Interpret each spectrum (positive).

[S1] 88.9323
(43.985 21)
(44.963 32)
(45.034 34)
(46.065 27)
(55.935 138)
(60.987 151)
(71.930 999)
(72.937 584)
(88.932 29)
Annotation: Likely inorganic or metal-containing ion. (p = 0.80).

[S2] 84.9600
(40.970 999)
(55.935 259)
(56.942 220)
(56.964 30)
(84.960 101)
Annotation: Likely inorganic or metal-containing ion. (p = 0.80).

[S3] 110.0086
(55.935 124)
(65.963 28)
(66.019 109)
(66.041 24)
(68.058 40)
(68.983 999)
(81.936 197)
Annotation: Likely inorganic or metal-containing ion. (p = 0.80).

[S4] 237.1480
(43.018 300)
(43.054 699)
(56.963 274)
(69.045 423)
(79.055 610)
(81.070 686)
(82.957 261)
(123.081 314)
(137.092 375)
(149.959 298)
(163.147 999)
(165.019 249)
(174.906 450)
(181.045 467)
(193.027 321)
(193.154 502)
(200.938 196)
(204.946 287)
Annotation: Mass differences fit C2H2O3 to 163.147. Low-mass fragments fit 123.081 C8H11O+, 81.070 C6H9+, 43.054 C3H7+, 43.018 C2H3O+.

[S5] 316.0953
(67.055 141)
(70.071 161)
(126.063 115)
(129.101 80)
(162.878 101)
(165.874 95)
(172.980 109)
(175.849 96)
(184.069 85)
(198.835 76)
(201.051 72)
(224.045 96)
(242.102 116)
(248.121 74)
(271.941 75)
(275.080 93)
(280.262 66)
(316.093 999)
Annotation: Low-mass fragments fit 67.055 C5H7+.

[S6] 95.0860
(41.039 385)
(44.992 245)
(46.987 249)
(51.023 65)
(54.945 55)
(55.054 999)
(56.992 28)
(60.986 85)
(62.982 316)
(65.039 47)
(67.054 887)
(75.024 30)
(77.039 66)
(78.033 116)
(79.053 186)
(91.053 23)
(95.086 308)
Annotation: Mass differences fit C2H4 to 67.054. Low-mass fragments fit 67.054 C5H7+, 55.054 C4H7+, 51.023 C4H3+, 41.039 C3H5+. Tentative formulas, best first: C7H11+ 0.34.

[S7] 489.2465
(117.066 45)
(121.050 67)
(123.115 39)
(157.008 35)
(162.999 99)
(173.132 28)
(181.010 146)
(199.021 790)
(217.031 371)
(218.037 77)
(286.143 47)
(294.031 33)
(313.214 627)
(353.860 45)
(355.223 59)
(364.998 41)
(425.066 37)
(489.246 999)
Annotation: [M+Na]+ of C25H38O8; probably Androsterone glucuronide, CC12CCC3C(CCC4CC(OC5OC(C(=O)O)C(O)C(O)C5O)CCC43C)C1CCC2=O or a near isomer. (p = 0.86).
Structure candidates for C25H38O8 [M+Na]+, most likely first: Androsterone glucuronide, CC12CCC3C(CCC4CC(OC5OC(C(=O)O)C(O)C(O)C5O)CCC43C)C1CCC2=O 86%; 5alpha-dihydrotestosterone 17-O-(beta-glucuronate), CC12CCC(=O)CC1CCC1C2CCC2(C)C(OC3OC(C(=O)O)C(O)C(O)C3O)CCC12 5%; other 9%
Assigned peaks: m/z 121.050 C4H9O4+; m/z 181.010 C6H6NaO5+; m/z 199.021 C6H8NaO6+; m/z 217.031 C6H10NaO7+; m/z 313.214 C19H30NaO2+; m/z 355.223 C21H32NaO3+; m/z 489.246 C25H38NaO8+ precursor

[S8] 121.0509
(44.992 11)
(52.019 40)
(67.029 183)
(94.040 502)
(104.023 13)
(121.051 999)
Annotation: [M+H]+ of C5H4N4, probably Purine, c1ncc2nc[nH]c2n1. (p = 0.86).
Structure candidates for C5H4N4 [M+H]+, most likely first: Purine, c1ncc2nc[nH]c2n1 86%; other 14%
Assigned peaks: m/z 52.019 C3H2N+ (loss of C2H3N3); m/z 67.029 C3H3N2+ (loss of C2H2N2); m/z 94.040 C4H4N3+ (loss of HCN); m/z 121.051 C5H5N4+ precursor

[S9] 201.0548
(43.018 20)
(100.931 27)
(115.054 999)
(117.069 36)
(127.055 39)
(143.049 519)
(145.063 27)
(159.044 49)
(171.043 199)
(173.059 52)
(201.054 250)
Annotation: Composition C12H9O3+; not identified further. (p = 1.00).
Structure candidates, most likely first: Piperic Acid, O=C(O)C=CC=Cc1ccc2c(c1)OCO2 as [M+H-H2O]+ 30%; 4-(1,3-benzodioxol-5-ylmethylidene)cyclobut-2-en-1-one, O=C1C=CC1=Cc1ccc2c(c1)OCO2 as [M+H]+ 3%; other 67%
Assigned peaks: m/z 115.054 C9H7+ (loss of C3H2O3); m/z 143.049 C10H7O+ (loss of C2H2O2); m/z 159.044 C10H7O2+ (loss of C2H2O); m/z 171.043 C11H7O2+ (loss of CH2O); m/z 173.059 C11H9O2+ (loss of CO); m/z 201.054 C12H9O3+ precursor

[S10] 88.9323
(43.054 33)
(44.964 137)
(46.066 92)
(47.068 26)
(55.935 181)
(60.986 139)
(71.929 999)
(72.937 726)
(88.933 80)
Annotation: Likely inorganic or metal-containing ion. (p = 0.80).

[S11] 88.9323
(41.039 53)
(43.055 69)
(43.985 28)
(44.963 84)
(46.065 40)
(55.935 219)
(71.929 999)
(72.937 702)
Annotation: Likely inorganic or metal-containing ion. (p = 0.80).

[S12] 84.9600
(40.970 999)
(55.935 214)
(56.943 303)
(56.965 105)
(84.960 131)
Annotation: Likely inorganic or metal-containing ion. (p = 0.80).

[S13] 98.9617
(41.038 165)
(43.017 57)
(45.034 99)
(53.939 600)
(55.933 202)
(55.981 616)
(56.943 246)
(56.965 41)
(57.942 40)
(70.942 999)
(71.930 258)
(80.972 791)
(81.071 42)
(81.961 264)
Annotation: Likely inorganic or metal-containing ion. (p = 0.80).

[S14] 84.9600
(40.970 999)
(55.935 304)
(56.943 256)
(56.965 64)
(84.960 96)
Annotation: Likely inorganic or metal-containing ion. (p = 0.80).

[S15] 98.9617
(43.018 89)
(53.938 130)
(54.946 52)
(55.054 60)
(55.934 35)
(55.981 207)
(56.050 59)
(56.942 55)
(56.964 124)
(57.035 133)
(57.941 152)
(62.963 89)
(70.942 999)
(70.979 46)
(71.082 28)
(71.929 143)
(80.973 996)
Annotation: Likely inorganic or metal-containing ion. (p = 0.80).

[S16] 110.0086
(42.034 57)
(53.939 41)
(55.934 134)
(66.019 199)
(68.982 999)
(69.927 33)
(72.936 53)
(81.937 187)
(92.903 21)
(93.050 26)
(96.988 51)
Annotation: Likely inorganic or metal-containing ion. (p = 0.80).

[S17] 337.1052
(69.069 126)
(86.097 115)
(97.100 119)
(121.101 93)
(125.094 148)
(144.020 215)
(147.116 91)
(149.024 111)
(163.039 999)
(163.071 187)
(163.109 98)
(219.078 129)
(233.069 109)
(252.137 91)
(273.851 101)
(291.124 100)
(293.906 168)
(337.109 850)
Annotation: Low-mass fragments fit 147.116 C11H15+, 121.101 C9H13+.

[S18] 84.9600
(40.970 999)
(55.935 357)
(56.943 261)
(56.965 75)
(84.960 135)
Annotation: Likely inorganic or metal-containing ion. (p = 0.80).

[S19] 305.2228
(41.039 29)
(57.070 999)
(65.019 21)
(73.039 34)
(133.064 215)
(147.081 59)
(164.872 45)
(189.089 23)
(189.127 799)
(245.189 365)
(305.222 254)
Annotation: C18H29N2O2+; most likely C18H28N2O2 as [M+H]+. No structure assigned. (p = 0.75).
Assigned peaks: m/z 57.070 C4H9+; m/z 133.064 C9H9O+; m/z 147.081 C10H11O+; m/z 189.127 C13H17O+; m/z 305.222 C18H29N2O2+ precursor

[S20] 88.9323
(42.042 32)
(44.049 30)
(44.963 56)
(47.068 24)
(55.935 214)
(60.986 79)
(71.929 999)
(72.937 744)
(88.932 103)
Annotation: Likely inorganic or metal-containing ion. (p = 0.80).

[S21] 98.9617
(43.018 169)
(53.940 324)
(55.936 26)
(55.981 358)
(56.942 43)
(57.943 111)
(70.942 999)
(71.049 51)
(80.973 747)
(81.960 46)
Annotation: Likely inorganic or metal-containing ion. (p = 0.80).

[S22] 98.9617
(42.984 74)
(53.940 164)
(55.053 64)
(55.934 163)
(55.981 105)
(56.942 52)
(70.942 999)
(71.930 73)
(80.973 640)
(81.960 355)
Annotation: Likely inorganic or metal-containing ion. (p = 0.80).

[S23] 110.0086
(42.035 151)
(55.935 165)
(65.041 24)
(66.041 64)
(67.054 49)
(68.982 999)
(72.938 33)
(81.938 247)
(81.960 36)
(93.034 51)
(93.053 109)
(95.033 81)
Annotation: Likely inorganic or metal-containing ion. (p = 0.80).

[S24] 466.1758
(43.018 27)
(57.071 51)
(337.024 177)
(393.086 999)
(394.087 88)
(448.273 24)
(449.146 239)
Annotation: Tentative formulas, best first: C28H24N3O4+ 0.73.

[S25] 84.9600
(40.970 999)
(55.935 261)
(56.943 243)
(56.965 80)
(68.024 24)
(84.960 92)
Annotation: Likely inorganic or metal-containing ion. (p = 0.80).

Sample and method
Species: Homo sapiens
Mass spectrometer: 6545 Q-TOF LC/MS
Study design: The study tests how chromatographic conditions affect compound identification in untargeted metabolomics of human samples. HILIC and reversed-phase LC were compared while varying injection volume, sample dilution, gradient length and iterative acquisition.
Run details: dose: 15 uL injection
Data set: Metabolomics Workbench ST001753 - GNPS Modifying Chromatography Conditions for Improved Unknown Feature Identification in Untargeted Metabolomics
Tags: GNPS
